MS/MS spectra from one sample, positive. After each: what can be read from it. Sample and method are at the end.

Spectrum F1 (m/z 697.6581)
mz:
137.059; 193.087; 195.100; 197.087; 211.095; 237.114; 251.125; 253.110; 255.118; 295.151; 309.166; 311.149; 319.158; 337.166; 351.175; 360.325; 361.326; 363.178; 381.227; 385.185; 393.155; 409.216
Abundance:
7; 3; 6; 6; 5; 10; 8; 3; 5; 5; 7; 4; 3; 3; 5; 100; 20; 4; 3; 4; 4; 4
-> Best ion formula, uncertain: C44H86N2NaO2+. This ion alone may not settle the call. Estimated probability 0.86. Retention time: 551 s.

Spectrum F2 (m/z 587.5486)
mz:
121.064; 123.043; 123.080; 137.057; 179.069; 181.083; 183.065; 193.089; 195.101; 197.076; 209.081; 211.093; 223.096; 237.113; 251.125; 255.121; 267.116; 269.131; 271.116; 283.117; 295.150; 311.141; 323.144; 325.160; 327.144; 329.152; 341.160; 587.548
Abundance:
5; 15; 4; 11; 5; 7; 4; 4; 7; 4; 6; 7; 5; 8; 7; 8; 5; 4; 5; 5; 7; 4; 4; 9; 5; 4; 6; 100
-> Best ion formula, uncertain: C36H72N2NaO2+. This ion alone may not settle the call. Retention time: 558 s.

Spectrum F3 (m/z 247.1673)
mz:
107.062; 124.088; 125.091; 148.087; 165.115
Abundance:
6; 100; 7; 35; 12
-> Fragments: 148.087 C8H10N3+, 124.088 C6H10N3+. Best ion formula, uncertain: C12H19N6+. Estimated probability 0.74. Retention time: 562 s.

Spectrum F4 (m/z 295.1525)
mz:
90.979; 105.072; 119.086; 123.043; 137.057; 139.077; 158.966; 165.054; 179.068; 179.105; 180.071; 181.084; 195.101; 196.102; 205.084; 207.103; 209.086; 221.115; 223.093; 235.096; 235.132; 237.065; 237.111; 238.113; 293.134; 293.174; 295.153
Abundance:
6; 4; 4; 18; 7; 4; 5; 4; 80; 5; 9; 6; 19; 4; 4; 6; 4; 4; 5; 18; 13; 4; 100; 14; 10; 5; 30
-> Mass differences fit C2H4O2 to 235.132. Fragment formulas: 235.132 C12H20NaO3+, 235.096 C11H16NaO4+, 207.103 C12H15O3+, 181.084 C8H14NaO3+, 137.057 C6H10NaO2+, 90.979 C3NaO2+. Best ion formula, uncertain: C14H24NaO5+. Estimated probability 0.80. Retention time: 567 s.
Structure candidates for C14H24O5 [M+Na]+, most likely first: 1,2-bis[(4S)-2,2-dimethyl-1,3-dioxolan-4-yl]but-3-en-2-ol, C=CC(O)(CC1COC(C)(C)O1)C1COC(C)(C)O1 16%; not listed 84%

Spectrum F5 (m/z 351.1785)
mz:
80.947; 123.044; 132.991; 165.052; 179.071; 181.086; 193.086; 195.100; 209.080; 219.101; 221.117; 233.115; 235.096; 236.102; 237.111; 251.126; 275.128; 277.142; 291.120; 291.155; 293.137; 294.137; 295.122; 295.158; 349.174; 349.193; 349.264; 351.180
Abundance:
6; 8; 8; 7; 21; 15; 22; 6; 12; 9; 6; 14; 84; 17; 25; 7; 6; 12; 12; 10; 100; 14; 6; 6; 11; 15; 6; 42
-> Main product ions: 293.137 C14H22NaO5+, 291.120 C14H20NaO5+, 277.142 C14H22NaO4+, 235.096 C11H16NaO4+, 233.115 C12H18NaO3+, 209.080 C9H14NaO4+. C17H28NaO6+; most likely C17H28O6 as [M+Na]+. No structure assigned. Estimated probability 0.82. Retention time: 572 s.

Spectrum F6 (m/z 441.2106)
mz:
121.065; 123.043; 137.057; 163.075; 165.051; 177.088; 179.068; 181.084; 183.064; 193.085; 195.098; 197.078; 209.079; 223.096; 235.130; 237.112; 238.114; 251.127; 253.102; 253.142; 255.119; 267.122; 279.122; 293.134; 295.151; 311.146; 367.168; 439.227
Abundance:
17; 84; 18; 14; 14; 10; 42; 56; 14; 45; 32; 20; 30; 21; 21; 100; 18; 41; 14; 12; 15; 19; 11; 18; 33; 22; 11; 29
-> Mass differences fit C6H10O4 to 295.151. Best ion formula, uncertain: C20H34NaO9+. This scan alone may not settle the call. Estimated probability 0.69. Retention time: 573 s.

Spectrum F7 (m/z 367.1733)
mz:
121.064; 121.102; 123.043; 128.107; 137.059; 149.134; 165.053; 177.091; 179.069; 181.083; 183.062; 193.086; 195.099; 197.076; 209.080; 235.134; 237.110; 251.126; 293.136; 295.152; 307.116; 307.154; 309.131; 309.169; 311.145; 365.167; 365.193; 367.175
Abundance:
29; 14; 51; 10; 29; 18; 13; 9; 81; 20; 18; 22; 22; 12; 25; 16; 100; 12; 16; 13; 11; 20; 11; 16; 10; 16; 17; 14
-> Mass differences fit C2H4O2 to 307.154. C17H28NaO7+; most likely C17H28O7 as [M+Na]+. No structure assigned. This scan alone may not settle the call. Estimated probability 0.77. Retention time: 580 s.

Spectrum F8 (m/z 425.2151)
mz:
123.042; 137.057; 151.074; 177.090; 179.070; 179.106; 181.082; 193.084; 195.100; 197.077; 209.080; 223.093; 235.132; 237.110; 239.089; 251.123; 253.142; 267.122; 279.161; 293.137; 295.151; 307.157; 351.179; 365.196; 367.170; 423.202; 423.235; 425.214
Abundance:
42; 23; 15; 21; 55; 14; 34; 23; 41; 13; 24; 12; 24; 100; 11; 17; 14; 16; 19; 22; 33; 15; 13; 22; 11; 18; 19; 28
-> Mass differences fit C2H4O2 to 365.196. Main product ions: 295.151 C14H24NaO5+, 235.132 C12H20NaO3+, 209.080 C9H14NaO4+, 193.084 C9H14NaO3+. C20H34NaO8+; most likely C20H34O8 as [M+Na]+. No structure assigned. Estimated probability 0.90. Retention time: 584 s.

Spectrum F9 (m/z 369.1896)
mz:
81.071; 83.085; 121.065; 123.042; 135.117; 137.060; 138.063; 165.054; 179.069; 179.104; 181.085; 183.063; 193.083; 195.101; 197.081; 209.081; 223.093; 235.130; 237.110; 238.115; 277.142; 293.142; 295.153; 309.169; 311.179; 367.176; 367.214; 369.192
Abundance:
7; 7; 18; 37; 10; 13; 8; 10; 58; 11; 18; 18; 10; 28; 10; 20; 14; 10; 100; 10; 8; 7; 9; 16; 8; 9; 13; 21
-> Mass differences fit C2H4O2 to 309.169. Small ions: 135.117 C10H15+, 83.085 C6H11+, 81.071 C6H9+. Retention time: 585 s.

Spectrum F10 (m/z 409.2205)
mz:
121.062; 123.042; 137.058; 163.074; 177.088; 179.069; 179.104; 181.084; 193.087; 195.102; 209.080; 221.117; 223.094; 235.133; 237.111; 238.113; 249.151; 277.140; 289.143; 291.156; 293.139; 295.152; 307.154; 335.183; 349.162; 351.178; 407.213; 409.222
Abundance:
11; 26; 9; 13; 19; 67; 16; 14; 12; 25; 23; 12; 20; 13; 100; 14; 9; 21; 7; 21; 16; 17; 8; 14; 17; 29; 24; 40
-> Best ion formula, uncertain: C20H34NaO7+. The call may need more than this one scan. Estimated probability 0.69. Retention time: 587 s.

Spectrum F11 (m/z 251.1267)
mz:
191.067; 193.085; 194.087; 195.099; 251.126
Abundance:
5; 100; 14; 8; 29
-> C12H20NaO4+; most likely C12H20O4 as [M+Na]+. No structure assigned. Estimated probability 0.73. Retention time: 593 s.

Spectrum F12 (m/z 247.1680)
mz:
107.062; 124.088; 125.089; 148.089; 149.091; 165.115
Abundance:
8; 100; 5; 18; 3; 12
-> Assigned ions: 165.115 C8H13N4+, 124.088 C6H10N3+, 107.062 C6H7N2+. Best ion formula, uncertain: C12H19N6+. Estimated probability 0.74. Retention time: 593 s.

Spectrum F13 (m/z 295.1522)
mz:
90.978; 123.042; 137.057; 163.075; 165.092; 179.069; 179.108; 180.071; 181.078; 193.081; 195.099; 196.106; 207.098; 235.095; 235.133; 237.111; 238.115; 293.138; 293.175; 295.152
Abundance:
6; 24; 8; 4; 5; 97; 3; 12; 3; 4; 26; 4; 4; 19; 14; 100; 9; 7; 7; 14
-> Mass differences fit C2H4O2 to 235.133. Fragment formulas: 235.095 C11H16NaO4+, 137.057 C6H10NaO2+. Best ion formula, uncertain: C14H24NaO5+. Estimated probability 0.80. Retention time: 596 s.
Structure candidates for C14H24O5 [M+Na]+, most likely first: 1,2-bis[(4S)-2,2-dimethyl-1,3-dioxolan-4-yl]but-3-en-2-ol, C=CC(O)(CC1COC(C)(C)O1)C1COC(C)(C)O1 16%; not listed 84%

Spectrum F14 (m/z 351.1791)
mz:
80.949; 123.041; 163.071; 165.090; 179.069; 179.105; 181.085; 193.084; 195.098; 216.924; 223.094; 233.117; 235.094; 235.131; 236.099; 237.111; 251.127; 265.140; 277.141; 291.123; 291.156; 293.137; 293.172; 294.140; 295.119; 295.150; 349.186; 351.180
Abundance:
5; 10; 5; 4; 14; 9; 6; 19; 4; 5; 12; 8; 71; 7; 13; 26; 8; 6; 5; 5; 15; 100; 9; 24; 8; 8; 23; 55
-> C17H28NaO6+; most likely C17H28O6 as [M+Na]+. No structure assigned. Estimated probability 0.82. Retention time: 605 s.

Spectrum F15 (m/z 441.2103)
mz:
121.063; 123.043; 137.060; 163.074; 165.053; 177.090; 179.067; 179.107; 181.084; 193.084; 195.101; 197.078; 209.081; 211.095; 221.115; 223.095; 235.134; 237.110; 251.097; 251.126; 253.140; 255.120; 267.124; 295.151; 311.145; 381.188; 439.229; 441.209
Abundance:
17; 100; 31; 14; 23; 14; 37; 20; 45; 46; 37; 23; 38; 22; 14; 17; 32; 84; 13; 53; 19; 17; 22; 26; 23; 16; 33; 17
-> Mass differences fit C6H10O4 to 295.151. C20H34NaO9+; most likely C20H34O9 as [M+Na]+. No structure assigned. This scan alone may not settle the call. Estimated probability 0.81. Retention time: 606 s.

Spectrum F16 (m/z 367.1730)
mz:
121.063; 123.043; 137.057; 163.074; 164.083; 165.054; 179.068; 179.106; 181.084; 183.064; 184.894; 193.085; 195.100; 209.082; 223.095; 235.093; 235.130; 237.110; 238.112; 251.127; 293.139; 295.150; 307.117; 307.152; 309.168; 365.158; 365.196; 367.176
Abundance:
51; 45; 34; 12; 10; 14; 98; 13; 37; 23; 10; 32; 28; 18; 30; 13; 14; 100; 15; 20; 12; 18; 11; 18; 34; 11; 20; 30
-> Mass differences fit C2H4O2 to 307.152, C5H8O4 to 235.130. C17H28NaO7+; most likely C17H28O7 as [M+Na]+. No structure assigned. This scan alone may not settle the call. Estimated probability 0.76. Retention time: 610 s.

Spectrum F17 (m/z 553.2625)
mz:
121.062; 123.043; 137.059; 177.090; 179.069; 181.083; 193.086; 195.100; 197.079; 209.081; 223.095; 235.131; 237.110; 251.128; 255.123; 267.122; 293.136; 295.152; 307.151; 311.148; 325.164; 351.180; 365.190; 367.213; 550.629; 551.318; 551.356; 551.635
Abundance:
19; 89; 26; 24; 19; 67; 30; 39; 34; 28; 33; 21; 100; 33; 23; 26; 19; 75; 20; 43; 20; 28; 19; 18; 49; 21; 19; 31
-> Formula candidates: C26H42NaO11+, score 0.10. Retention time: 614 s.

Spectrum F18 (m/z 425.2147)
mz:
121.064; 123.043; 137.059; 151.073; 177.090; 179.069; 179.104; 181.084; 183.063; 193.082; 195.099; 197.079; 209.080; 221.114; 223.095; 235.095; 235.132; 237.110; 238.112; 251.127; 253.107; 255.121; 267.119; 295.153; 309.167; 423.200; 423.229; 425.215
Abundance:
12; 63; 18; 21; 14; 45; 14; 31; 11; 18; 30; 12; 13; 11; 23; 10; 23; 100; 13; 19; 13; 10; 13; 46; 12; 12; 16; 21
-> Fragment formulas: 295.153 C14H24NaO5+, 251.127 C12H20NaO4+, 235.132 C12H20NaO3+, 223.095 C10H16NaO4+, 181.084 C8H14NaO3+, 151.073 C7H12NaO2+. C20H34NaO8+; most likely C20H34O8 as [M+Na]+. No structure assigned. Estimated probability 0.89. Retention time: 614 s.

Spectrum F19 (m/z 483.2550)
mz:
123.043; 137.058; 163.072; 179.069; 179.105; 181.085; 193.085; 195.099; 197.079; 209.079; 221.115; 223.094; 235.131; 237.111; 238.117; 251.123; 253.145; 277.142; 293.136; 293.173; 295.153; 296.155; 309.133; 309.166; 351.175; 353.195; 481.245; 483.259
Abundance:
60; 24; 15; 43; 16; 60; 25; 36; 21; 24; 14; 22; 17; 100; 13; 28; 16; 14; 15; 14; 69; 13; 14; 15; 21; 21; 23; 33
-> No annotation. Retention time: 615 s.

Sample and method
Organism or sample type: Ceratotherium simum simum
Acquired on: maXis
Preparation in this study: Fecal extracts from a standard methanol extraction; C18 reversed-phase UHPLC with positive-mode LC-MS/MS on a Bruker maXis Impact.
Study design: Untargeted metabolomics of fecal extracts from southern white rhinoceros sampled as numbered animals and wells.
Extract: methanol
Method: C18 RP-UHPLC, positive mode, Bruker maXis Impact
Material: feces
Title: SD Zoo - TheWilds - Maxis
Accession: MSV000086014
